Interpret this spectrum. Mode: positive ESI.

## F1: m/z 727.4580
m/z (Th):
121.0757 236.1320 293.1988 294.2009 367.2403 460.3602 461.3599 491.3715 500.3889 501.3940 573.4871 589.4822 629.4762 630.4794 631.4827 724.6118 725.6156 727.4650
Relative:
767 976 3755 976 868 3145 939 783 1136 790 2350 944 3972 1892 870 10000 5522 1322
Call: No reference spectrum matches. No formula scored well. By mass alone: 121.0757 C7H9N2+. Elutes at 401 s.

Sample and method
Species: Ampulloclitocybe clavipes
Instrument: impact HD
Material: mushroom fruiting body tissue
Extract: methanol
Setting: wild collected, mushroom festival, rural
Dataset: Mount Pisgah Mushrooms 2019 Samples
Keywords: Mushrooms, Mount Pisgah
